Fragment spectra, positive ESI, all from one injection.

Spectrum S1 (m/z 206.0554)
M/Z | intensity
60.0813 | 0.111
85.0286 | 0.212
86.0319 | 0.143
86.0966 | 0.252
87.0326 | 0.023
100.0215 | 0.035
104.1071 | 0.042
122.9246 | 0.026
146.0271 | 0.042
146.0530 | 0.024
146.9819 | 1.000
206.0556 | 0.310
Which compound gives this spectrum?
Tentatively Phosphocholine, C[N+](C)(C)CCOP(=O)([O-])O (C5H14NO4P, [M+Na]+). Estimated probability 0.66. Retention 0.3 min.
Structure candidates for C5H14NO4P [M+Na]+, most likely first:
  Phosphocholine, C[N+](C)(C)CCOP(=O)([O-])O (66%)
  other (34%)
Peak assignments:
  60.0813: C3H10N+
  86.0966: C5H12N+
  104.1071: C5H14NO+
  146.9819: C2H5NaO4P+ (loss of C3H9N)
  206.0556: C5H14NNaO4P+ (precursor)

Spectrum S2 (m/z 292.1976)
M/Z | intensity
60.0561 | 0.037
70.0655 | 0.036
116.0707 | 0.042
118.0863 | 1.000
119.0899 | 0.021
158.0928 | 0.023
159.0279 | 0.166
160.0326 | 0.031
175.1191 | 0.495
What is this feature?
Ion formula probably C11H26N5O4+. This ion alone may not settle the call. Estimated probability 0.59. Retention 0.3 min.
Peak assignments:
  116.0707: C5H10NO2+
  118.0863: C5H12NO2+
  159.0279: C4H5N3O4+•
  175.1191: C6H15N4O2+

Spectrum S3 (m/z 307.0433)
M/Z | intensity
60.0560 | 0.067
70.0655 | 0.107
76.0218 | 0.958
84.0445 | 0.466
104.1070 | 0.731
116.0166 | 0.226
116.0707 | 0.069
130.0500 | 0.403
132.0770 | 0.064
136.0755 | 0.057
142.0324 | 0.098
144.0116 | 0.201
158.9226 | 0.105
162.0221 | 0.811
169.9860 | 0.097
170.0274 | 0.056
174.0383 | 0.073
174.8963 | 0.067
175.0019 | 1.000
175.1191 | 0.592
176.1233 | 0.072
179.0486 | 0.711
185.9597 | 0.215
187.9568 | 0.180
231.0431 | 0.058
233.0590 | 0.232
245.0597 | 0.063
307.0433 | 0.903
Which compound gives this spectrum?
Losses from the precursor: C5H8O4 to 175.0019. Fragments with one fitting formula: 130.0500 C5H8NO3+, 116.0707 C5H10NO2+, 104.1070 C5H14NO+, 84.0445 C4H6NO+, 70.0655 C4H8N+. No confident formula. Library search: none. Retention 0.3 min.

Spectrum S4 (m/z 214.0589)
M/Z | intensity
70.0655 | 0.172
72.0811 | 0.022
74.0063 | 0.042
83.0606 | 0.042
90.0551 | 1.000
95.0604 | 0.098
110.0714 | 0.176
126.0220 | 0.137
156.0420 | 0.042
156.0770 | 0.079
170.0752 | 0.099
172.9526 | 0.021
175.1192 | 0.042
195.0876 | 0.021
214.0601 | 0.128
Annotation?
Ion formula probably C6H13KN3O3+. A better scan would help confirm this. Estimated probability 0.74. Retention 0.3 min.
Structure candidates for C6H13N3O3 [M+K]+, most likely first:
  Citrulline, NC(=O)NCCCC(N)C(=O)O (18%)
  other (82%)
Peak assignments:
  70.0655: C4H8N+
  83.0606: C4H7N2+
  90.0551: C3H8NO2+
  95.0604: C5H7N2+
  110.0714: C5H8N3+
  156.0420: C5H11KNO2+ (loss of CH2N2O)
  156.0770: C6H10N3O2+ (loss of H3KO)
  214.0601: C6H13KN3O3+ (precursor)

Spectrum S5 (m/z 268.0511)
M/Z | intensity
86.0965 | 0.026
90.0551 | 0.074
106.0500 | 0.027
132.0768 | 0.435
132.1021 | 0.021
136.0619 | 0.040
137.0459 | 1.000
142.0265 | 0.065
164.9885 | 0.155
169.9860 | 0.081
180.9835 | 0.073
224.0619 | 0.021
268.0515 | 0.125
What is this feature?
Ion formula probably C9H15KN3O2S+. This ion alone may not settle the call. Retention 0.3 min.

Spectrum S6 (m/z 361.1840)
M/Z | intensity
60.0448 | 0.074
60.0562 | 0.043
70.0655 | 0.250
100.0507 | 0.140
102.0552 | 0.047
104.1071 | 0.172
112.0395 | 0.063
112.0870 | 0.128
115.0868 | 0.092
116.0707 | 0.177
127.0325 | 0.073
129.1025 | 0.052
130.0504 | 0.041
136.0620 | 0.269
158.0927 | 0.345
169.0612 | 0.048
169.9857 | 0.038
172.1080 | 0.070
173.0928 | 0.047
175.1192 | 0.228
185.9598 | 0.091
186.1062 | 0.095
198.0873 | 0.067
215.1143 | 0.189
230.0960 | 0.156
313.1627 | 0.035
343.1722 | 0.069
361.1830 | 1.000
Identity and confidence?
Ion formula probably C13H25N6O6+. Estimated probability 0.69. Retention 0.3 min.
Peak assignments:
  60.0448: C2H6NO+
  70.0655: C4H8N+
  100.0507: C3H6N3O+
  104.1071: C5H14NO+
  112.0395: C5H6NO2+
  112.0870: C5H10N3+
  115.0868: C5H11N2O+
  116.0707: C5H10NO2+
  129.1025: C6H13N2O+
  130.0504: C5H8NO3+
  136.0620: C5H6N5+
  158.0927: C6H12N3O2+
  169.0612: C7H9N2O3+
  172.1080: C7H14N3O2+
  173.0928: C7H13N2O3+
  175.1192: C6H15N4O2+
  198.0873: C8H12N3O3+
  215.1143: C8H15N4O3+
  313.1627: C12H21N6O4+ (loss of CH4O2)
  343.1722: C13H23N6O5+ (loss of H2O)
  361.1830: C13H25N6O6+ (precursor)

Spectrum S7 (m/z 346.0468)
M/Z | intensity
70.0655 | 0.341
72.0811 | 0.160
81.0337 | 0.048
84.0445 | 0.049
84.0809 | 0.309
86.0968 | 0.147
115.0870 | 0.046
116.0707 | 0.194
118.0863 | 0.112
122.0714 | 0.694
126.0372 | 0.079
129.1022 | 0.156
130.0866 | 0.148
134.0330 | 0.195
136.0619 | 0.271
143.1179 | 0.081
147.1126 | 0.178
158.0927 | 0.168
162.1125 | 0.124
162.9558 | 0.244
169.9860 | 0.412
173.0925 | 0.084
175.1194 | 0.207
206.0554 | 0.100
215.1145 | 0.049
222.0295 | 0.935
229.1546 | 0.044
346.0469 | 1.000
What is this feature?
Fragments with one fitting formula: 143.1179 C7H15N2O+, 136.0619 C5H6N5+, 130.0866 C6H12NO2+, 129.1022 C6H13N2O+, 122.0714 C6H8N3+, 118.0863 C5H12NO2+, 116.0707 C5H10NO2+, 86.0968 C5H12N+, 84.0809 C5H10N+, 84.0445 C4H6NO+, 81.0337 C5H5O+, 72.0811 C4H10N+, 70.0655 C4H8N+. No confident formula. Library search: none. Retention 0.3 min.

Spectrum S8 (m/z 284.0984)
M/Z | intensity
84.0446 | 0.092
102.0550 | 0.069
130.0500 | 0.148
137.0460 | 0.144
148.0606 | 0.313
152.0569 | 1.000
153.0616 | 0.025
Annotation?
Tentatively Guanosine, Nc1nc2c(ncn2C2OC(CO)C(O)C2O)c(=O)[nH]1 (C10H13N5O5, [M+H]+). Estimated probability 0.70. Retention 0.3 min.
Structure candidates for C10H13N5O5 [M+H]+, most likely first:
  Guanosine, Nc1nc2c(ncn2C2OC(CO)C(O)C2O)c(=O)[nH]1 (70%)
  other (30%)
Peak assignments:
  84.0446: C4H6NO+
  102.0550: C4H8NO2+
  130.0500: C5H8NO3+
  137.0460: C5H5N4O+
  148.0606: C5H10NO4+
  152.0569: C5H6N5O+
